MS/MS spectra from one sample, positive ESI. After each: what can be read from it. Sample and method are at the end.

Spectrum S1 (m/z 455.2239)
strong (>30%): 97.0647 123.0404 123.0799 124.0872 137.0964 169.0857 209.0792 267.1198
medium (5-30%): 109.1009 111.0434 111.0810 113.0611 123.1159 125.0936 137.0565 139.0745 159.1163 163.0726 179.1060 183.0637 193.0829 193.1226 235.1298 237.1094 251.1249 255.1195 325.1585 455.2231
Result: Fragments with one fitting formula: 113.0611 C6H9O2+. Ranked ion formulas (unconfirmed): C21H36NaO9+ (score 0.13, explains 100%). RT 665 s.

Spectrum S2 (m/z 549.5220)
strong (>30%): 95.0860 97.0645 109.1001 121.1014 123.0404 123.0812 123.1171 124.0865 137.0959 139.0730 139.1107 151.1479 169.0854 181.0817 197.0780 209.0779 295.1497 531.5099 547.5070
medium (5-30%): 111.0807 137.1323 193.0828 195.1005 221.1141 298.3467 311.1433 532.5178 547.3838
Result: Mass differences fit H2O to 531.5099. Fragments with one fitting formula: 123.1171 C9H15+, 121.1014 C9H13+, 95.0860 C7H11+. RT 657 s.

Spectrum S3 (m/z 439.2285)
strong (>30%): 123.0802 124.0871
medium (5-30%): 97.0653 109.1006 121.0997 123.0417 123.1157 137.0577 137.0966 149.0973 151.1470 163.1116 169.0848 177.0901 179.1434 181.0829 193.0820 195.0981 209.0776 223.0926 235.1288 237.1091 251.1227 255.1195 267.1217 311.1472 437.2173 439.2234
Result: Ranked ion formulas (unconfirmed): C21H36NaO8+ (score 0.11, explains 100%). RT 675 s.

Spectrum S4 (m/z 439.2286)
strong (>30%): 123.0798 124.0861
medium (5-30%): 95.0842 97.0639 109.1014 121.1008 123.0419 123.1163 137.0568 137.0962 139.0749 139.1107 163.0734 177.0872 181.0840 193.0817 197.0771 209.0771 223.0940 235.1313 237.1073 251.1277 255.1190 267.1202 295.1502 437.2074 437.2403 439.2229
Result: Fragments with one fitting formula: 109.1014 C8H13+. Ranked ion formulas (unconfirmed): C21H36NaO8+ (score 0.12, explains 100%). RT 663 s.

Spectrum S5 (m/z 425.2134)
strong (>30%): 123.0406 123.0800 124.0865
medium (5-30%): 95.0855 [C7H11+] 97.0656 [C6H9O+] 109.0641 109.1007 [C8H13+] 119.0843 121.1002 123.1175 [C9H15+] 135.1156 137.0965 [C9H13O+] 151.0755 [C9H11O2+] 163.0719 [C8H12NaO2+] 177.0886 [C9H14NaO2+] 179.0681 [C8H12NaO3+] 179.1068 [C11H15O2+] 181.0853 183.0625 [C7H12NaO4+] 193.0861 [C11H13O3+] 195.0976 197.0816 209.0787 221.1168 237.1094 255.1178 277.1390 [C14H22NaO4+] 295.1500 [C14H24NaO5+]
Result: Best ion formula, uncertain: C20H34NaO8+. The call may need more than this one scan. RT 674 s.

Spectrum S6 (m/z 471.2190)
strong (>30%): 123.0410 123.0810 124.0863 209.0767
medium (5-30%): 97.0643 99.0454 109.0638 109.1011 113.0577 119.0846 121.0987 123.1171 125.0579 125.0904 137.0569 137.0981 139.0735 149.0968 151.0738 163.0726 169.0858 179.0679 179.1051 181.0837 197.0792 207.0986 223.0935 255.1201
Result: Fragments with one fitting formula: 123.1171 C9H15+, 99.0454 C5H7O2+. Ranked ion formulas (unconfirmed): C21H36NaO10+ (score 0.12, explains 90%). RT 676 s.

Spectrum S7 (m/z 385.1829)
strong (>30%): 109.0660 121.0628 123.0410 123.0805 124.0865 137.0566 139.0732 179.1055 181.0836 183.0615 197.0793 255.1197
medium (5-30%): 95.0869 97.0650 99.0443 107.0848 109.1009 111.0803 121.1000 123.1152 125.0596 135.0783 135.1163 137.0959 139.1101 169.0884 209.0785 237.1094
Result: Fragments with one fitting formula: 95.0869 C7H11+. Ranked ion formulas (unconfirmed): C17H30NaO8+ (score 0.15, explains 100%). RT 660 s.

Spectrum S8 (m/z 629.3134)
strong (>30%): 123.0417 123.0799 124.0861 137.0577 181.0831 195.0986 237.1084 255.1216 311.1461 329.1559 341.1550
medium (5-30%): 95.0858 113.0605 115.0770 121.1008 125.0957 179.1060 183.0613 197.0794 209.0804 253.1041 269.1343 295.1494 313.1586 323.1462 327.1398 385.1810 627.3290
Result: Fragments with one fitting formula: 115.0770 C6H11O2+, 95.0858 C7H11+. Ranked ion formulas (unconfirmed): C29H50NaO13+ (score 0.13, explains 100%). RT 672 s.

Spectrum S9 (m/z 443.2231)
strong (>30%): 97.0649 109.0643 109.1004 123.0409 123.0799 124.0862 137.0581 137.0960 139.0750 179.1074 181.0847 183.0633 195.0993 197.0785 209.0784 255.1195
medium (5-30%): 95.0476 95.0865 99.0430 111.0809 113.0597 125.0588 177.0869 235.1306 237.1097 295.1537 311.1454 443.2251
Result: Fragments with one fitting formula: 95.0865 C7H11+. Ranked ion formulas (unconfirmed): C20H36NaO9+ (score 0.09, explains 100%). RT 648 s.

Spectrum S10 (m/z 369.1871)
strong (>30%): 121.0994 123.0416 123.0809 179.0665 [C8H12NaO3+] 181.0836 209.0789 237.1094
medium (5-30%): 97.0659 [C6H9O+] 99.0427 109.0651 [C7H9O+] 109.1014 [C8H13+] 111.0791 119.0841 123.1176 [C9H15+] 124.0854 125.0955 [C8H13O+] 137.0960 [C9H13O+] 139.0746 147.1159 153.0887 [C7H14NaO2+] 163.0705 165.0522 [C7H10NaO3+] 179.1062 [C11H15O2+] 183.0631 [C7H12NaO4+] 223.0944 [C10H16NaO4+] 255.1169 367.1696 369.1852 [C17H30NaO7+ (precursor)]
Result: Best ion formula, uncertain: C17H30NaO7+. This scan alone may not settle the call. RT 655 s.

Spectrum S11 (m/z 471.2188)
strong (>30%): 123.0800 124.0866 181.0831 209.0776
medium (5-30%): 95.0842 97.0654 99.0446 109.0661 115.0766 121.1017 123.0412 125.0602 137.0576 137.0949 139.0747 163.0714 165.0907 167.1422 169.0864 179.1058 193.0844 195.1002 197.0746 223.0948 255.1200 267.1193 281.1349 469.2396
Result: Fragments with one fitting formula: 121.1017 C9H13+, 115.0766 C6H11O2+, 109.0661 C7H9O+. Ranked ion formulas (unconfirmed): C21H36NaO10+ (score 0.11, explains 96%). RT 664 s.

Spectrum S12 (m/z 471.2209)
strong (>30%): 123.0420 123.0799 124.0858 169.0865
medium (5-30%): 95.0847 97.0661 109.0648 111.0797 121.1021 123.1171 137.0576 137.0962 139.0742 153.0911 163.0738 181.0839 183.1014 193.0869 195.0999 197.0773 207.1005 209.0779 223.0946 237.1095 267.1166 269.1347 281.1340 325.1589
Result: Fragments with one fitting formula: 123.1171 C9H15+, 121.1021 C9H13+, 97.0661 C6H9O+. RT 668 s.

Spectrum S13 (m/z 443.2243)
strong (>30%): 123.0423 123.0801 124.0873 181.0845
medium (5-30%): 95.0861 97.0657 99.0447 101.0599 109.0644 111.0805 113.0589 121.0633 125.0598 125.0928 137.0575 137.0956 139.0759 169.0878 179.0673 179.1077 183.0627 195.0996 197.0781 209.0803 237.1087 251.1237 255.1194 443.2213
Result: Fragments with one fitting formula: 95.0861 C7H11+. Ranked ion formulas (unconfirmed): C20H36NaO9+ (score 0.15, explains 100%). RT 679 s.

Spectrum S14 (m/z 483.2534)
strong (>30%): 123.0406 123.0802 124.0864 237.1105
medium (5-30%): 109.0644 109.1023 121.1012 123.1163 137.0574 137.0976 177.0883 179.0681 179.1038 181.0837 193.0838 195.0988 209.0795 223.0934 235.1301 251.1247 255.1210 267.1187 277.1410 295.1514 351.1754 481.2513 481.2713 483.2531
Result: Fragments with one fitting formula: 137.0976 C9H13O+, 109.1023 C8H13+. RT 649 s.

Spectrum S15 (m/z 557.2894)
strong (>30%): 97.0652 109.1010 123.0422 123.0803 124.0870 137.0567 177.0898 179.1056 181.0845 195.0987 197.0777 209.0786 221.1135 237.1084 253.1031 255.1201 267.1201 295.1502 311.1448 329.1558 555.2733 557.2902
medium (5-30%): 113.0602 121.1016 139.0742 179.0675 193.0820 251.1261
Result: Fragments with one fitting formula: 121.1016 C9H13+. RT 650 s.

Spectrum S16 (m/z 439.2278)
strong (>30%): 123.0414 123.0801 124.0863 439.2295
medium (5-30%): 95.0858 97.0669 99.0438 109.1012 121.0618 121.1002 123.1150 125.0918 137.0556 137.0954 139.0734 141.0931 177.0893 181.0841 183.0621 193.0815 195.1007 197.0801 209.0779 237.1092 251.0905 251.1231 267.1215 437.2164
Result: Fragments with one fitting formula: 95.0858 C7H11+. RT 667 s.

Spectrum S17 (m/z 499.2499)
strong (>30%): 97.0645 [C6H9O+] 113.0591 [C6H9O2+] 121.1000 123.0408 123.0804 124.0872 137.0572 179.1048 181.0836 197.0773 209.0793 235.1282 [C12H20NaO3+] 237.1090 251.1246 [C12H20NaO4+] 255.1212 295.1512 307.1494 [C15H24NaO5+] 497.2583 499.2460 [C23H40NaO10+ (precursor)]
medium (5-30%): 99.0435 [C5H7O2+] 109.1008 [C8H13+] 137.0962 [C9H13O+] 177.0884 [C9H14NaO2+] 179.0673 [C8H12NaO3+] 193.0838 [C9H14NaO3+] 195.1009 223.0919 [C10H16NaO4+] 309.1697
Result: Best ion formula, uncertain: C23H40NaO10+. RT 647 s.

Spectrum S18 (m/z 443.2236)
strong (>30%): 123.0409 123.0798 124.0868 137.0582 137.0963 [C9H13O+] 179.0679 [C8H12NaO3+] 181.0840 237.1087 255.1193
medium (5-30%): 95.0849 [C7H11+] 97.0654 [C6H9O+] 109.1005 [C8H13+] 113.0592 [C6H9O2+] 121.0630 [C6H10NaO+] 121.0995 139.0734 [C6H12NaO2+] 153.0916 [C9H13O2+] 177.0863 179.1045 [C9H16NaO2+] 183.0625 [C7H12NaO4+] 193.0815 [C9H14NaO3+] 195.0995 197.0799 235.1296 [C12H20NaO3+] 237.1466 311.1424 441.2055 443.2247 [C20H36NaO9+ (precursor)]
Result: Best ion formula, uncertain: C20H36NaO9+. This scan alone may not settle the call. RT 644 s.

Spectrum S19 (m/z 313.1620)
strong (>30%): 95.0863 [C7H11+] 123.0418 123.0802 137.0963 [C9H13O+] 181.0844 183.0607
medium (5-30%): 93.0697 [C7H9+] 97.0643 [C6H9O+] 107.0846 [C8H11+] 109.0649 [C7H9O+] 109.1009 [C8H13+] 111.0447 [C6H7O2+] 111.0799 [C7H11O+] 113.0585 [C6H9O2+] 119.0852 [C9H11+] 121.1003 [C9H13+] 123.1161 [C9H15+] 125.0957 [C8H13O+] 135.1168 [C10H15+] 149.0971 [C10H13O+] 151.1122 [C10H15O+] 159.1171 [C12H15+] 167.1052 [C10H15O2+] 177.1260 [C12H17O+] 179.0689 [C10H11O3+] 191.1083 [C12H15O2+] 193.1204 [C12H17O2+] 255.1206
Result: Best ion formula, uncertain: C16H25O6+. The call may need more than this one scan. RT 662 s.

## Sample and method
Source: Homo sapiens
MS platform: maXis
Study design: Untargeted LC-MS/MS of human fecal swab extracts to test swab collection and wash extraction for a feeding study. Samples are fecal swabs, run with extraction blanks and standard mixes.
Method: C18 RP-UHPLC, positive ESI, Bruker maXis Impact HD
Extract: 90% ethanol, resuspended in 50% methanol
Material: feces (swab extract)
Project: feeding study
